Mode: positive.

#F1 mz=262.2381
88.0758 4 C4H10NO+ (loss of C10H22O2), 90.9766 13, 118.0862 3 C5H12NO2+ (loss of C9H20O), 122.0813 6 C4H12NO3+ (loss of C10H20), 214.2165 35 C13H28NO+ (loss of CH4O2), 244.2272 1, 262.2378 100 C14H32NO3+ (precursor)
Call: Tentative composition C14H32NO3+. Estimated probability 0.69. Eluted at 284 s.
Chance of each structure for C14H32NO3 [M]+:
- CCCCCCCCCC[N+](O)(CCO)CCO (in silico) 0.14
- other 0.86

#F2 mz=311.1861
111.0441 4 C6H7O2+, 153.0546 7 C8H9O3+ (loss of C9H18O2), 181.0492 4, 191.1062 4, 209.1172 100 C12H17O3+ (loss of C5H10O2), 237.1121 77 C13H17O4+ (loss of C4H10O), 255.1228 15 C13H19O5+ (loss of C4H8), 293.1746 7 C17H25O4+ (loss of H2O), 311.1859 7 C17H27O5+ (precursor)
Call: Likely formula C17H26O5 ([M+H]+, ion C17H27O5+). Estimated probability 0.83. Eluted at 329 s.

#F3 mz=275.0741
80.9481 19, 103.0388 5 C4H7O3+ (loss of C5H9NaO5), 138.0283 2, 185.0417 4 C6H10NaO5+ (loss of C3H6O3), 215.0524 18 C7H12NaO6+ (loss of C2H4O2), 239.8421 2, 245.0633 27 C8H14NaO7+ (loss of CH2O), 257.2673 2, 275.0739 100 C9H16NaO8+ (precursor)
Call: Tentative composition C9H16NaO8+. Estimated probability 0.62. Eluted at 336 s.
Chance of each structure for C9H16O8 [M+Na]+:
- acetyloxymethoxymethoxymethoxymethoxymethyl acetate, CC(=O)OCOCOCOCOCOC(C)=O 0.28
- other 0.72

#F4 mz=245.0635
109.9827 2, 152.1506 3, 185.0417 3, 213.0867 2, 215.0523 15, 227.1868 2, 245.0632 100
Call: Neutral losses: CH2O to 215.0523, C2H4O2 to 185.0417. Candidate ion formulas, none certain: C14H13O2S+ (score 0.21, explains 48%). Eluted at 340 s.

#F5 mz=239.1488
89.0598 100 C4H9O2+ from *CCOCCO, 105.0336 5 C7H5O+ (loss of C3H18O5), 133.0859 46 C6H13O3+ from *CCOCCOCCO, 151.0964 5 C6H15O4+ from *OCCOCCOCCO, 177.1124 7 C8H17O4+ from *CCOCCOCCOCCO, 195.1222 5 C8H19O5+ (loss of C2H4O), 239.1495 10 C10H23O6+ (precursor)
Call: [M+H]+ of C10H22O6, probably pentaethylene glycol, OCCOCCOCCOCCOCCO. Likely class: Organooxygen compounds. Estimated probability 0.88. Eluted at 345 s.
Chance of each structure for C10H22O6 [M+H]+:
- pentaethylene glycol, OCCOCCOCCOCCOCCO 0.88
- other 0.12

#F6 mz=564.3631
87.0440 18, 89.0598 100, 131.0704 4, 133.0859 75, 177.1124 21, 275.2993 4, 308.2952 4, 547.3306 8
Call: Fragments with one fitting formula: 133.0859 C6H13O3+, 89.0598 C4H9O2+, 87.0440 C4H7O2+. Candidate ion formulas, none certain: C30H50N3O7+ (score 0.12, explains 79%). Eluted at 351 s.

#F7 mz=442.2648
81.0700 7 C6H9+, 83.0857 10 C6H11+, 99.0441 3, 99.0804 8 C6H11O+, 103.0390 83 C4H7O3+, 123.1168 23 C9H15+, 125.1324 4 C9H17+, 153.1272 4, 155.1430 93 C10H19O+, 173.1535 18 C10H21O2+, 183.1381 5 C11H19O2+, 185.1536 100 C11H21O2+, 203.1642 18 C11H23O3+, 215.1644 23 C12H23O3+, 233.1743 5 C12H25O4+
Call: Likely formula C19H36O10 ([M+NH4]+, ion C19H40NO10+). Estimated probability 0.86. Eluted at 357 s.

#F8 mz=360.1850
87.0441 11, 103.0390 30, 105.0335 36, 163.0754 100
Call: Fragments with one fitting formula: 103.0390 C4H7O3+, 87.0441 C4H7O2+. Candidate ion formulas, none certain: C17H30NO5S+ (score 0.31, explains 100%). Eluted at 359 s.

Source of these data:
MS platform: Q Exactive
Method: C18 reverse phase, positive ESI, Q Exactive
Run type: blank
Data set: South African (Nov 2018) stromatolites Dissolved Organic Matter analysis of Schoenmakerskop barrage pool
